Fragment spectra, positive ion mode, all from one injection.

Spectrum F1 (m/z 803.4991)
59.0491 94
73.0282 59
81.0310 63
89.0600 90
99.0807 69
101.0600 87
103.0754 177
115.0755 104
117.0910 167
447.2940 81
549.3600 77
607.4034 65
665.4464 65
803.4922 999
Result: Fragments with one fitting formula: 117.0910 C6H13O2+, 115.0755 C6H11O2+, 103.0754 C5H11O2+, 101.0600 C5H9O2+, 99.0807 C6H11O+, 89.0600 C4H9O2+, 73.0282 C3H5O2+, 59.0491 C3H7O+. RT = 46.5 min

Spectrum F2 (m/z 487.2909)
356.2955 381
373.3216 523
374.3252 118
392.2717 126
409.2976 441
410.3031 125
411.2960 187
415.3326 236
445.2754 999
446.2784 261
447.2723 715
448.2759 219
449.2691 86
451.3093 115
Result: Neutral losses: HCl to 451.3093, C2H2O to 445.2754. RT = 46.5 min

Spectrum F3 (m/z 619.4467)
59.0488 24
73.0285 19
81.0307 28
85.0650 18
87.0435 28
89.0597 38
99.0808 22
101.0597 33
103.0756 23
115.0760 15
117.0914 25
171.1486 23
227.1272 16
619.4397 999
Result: Fragments with one fitting formula: 117.0914 C6H13O2+, 115.0760 C6H11O2+, 103.0756 C5H11O2+, 101.0597 C5H9O2+, 99.0808 C6H11O+, 89.0597 C4H9O2+, 85.0650 C5H9O+, 73.0285 C3H5O2+, 59.0488 C3H7O+. RT = 46.6 min

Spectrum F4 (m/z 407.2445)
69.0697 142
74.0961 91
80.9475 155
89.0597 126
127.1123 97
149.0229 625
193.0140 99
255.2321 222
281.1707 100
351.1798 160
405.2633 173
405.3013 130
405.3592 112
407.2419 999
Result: Tentative composition C21H36NaO6+. Confidence 0.82. RT = 46.6 min.
Peak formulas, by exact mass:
- m/z 69.0697 C5H9+
- m/z 127.1123 C8H15O+
- m/z 149.0229 C8H5O3+
- m/z 255.2321 C16H31O2+
- m/z 407.2419 C21H36NaO6+ precursor

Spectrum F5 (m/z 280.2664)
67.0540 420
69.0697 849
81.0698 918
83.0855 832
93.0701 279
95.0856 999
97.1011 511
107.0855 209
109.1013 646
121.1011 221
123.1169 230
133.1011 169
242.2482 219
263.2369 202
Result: Composition C18H34NO+; not identified further. Class: Fatty Acyls. Confidence 1.00. RT = 46.6 min.
Peak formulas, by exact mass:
- m/z 67.0540 C5H7+
- m/z 69.0697 C5H9+
- m/z 81.0698 C6H9+
- m/z 83.0855 C6H11+
- m/z 93.0701 C7H9+
- m/z 95.0856 C7H11+
- m/z 97.1011 C7H13+
- m/z 107.0855 C8H11+
- m/z 109.1013 C8H13+
- m/z 121.1011 C9H13+
- m/z 123.1169 C9H15+
- m/z 133.1011 C10H13+
- m/z 242.2482 C15H32NO+ loss of C3H2
- m/z 263.2369 C18H31O+ loss of NH3

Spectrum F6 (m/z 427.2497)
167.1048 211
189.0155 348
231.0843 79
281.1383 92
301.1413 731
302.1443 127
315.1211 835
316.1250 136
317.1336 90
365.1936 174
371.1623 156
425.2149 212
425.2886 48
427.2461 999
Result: Formula candidates: C24H36NaO5+ 0.24. RT = 46.6 min

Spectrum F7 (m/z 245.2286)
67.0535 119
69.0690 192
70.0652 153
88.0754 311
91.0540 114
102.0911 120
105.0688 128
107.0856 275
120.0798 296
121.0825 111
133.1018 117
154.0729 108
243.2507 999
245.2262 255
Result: Fragments with one fitting formula: 133.1018 C10H13+. RT = 46.7 min

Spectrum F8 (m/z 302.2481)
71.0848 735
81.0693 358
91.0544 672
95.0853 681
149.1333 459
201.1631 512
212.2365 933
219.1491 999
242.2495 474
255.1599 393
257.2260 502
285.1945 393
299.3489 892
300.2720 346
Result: Tentative composition C18H33NNaO+. RT = 46.7 min

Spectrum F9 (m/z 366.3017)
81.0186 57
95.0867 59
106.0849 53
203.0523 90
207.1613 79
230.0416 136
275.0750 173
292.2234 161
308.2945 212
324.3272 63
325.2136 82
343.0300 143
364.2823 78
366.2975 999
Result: Not annotated. RT = 46.7 min

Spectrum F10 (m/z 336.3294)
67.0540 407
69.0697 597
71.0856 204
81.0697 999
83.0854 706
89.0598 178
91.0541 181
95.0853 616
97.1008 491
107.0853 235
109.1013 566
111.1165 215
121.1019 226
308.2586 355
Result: Composition C22H42NO+; not identified further. Confidence 0.97. RT = 46.7 min.
Peak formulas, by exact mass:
- m/z 67.0540 C5H7+
- m/z 69.0697 C5H9+
- m/z 71.0856 C5H11+
- m/z 81.0697 C6H9+
- m/z 83.0854 C6H11+
- m/z 91.0541 C7H7+
- m/z 95.0853 C7H11+
- m/z 97.1008 C7H13+
- m/z 107.0853 C8H11+
- m/z 109.1013 C8H13+
- m/z 111.1165 C8H15+
- m/z 121.1019 C9H13+

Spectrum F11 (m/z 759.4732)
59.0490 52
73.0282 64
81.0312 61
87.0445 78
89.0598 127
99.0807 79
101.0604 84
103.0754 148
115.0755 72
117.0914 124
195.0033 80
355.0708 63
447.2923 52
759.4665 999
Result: Fragments with one fitting formula: 117.0914 C6H13O2+, 115.0755 C6H11O2+, 103.0754 C5H11O2+, 101.0604 C5H9O2+, 99.0807 C6H11O+, 89.0598 C4H9O2+, 87.0445 C4H7O2+, 73.0282 C3H5O2+, 59.0490 C3H7O+. RT = 46.8 min

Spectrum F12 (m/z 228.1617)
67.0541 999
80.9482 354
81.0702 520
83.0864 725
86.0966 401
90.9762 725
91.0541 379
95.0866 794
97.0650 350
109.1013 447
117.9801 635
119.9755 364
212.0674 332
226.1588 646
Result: Composition C12H22NO3+; not identified further. RT = 46.8 min

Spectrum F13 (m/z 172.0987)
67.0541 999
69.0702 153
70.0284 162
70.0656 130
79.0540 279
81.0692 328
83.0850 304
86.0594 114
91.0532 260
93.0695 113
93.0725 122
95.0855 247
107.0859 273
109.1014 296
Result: Likely formula C8H13NO3 ([M+H]+, ion C8H14NO3+). Confidence 0.84. RT = 46.8 min.
Peak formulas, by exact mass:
- m/z 67.0541 C5H7+
- m/z 69.0702 C5H9+
- m/z 70.0284 C3H4NO+
- m/z 70.0656 C4H8N+
- m/z 79.0540 C6H7+ loss of C2H7NO3
- m/z 81.0692 C6H9+ loss of C2H5NO3
- m/z 83.0850 C6H11+ loss of C2H3NO3
- m/z 86.0594 C4H8NO+ loss of C4H6O2
- m/z 93.0695 C7H9+ loss of CH5NO3
- m/z 95.0855 C7H11+ loss of CH3NO3

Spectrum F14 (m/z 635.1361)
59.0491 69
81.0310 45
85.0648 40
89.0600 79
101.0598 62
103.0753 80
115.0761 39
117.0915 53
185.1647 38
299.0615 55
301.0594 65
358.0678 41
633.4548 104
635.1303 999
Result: Fragments with one fitting formula: 117.0915 C6H13O2+, 115.0761 C6H11O2+, 103.0753 C5H11O2+, 101.0598 C5H9O2+, 89.0600 C4H9O2+, 85.0648 C5H9O+, 59.0491 C3H7O+. RT = 46.9 min

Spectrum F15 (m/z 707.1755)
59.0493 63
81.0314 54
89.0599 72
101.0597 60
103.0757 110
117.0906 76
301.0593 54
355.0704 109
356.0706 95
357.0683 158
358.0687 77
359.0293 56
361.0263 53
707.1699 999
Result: Fragments with one fitting formula: 103.0757 C5H11O2+, 101.0597 C5H9O2+, 89.0599 C4H9O2+, 59.0493 C3H7O+. RT = 46.9 min

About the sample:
Instrument: maXis
Preparation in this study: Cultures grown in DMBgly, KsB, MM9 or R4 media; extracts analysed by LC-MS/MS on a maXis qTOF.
Run type: medium control
Medium: MM9
Data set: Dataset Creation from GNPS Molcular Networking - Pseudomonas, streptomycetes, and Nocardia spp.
Keywords: paired omics, Pseudomonas, Nocardia, Streptomycetes
Accession: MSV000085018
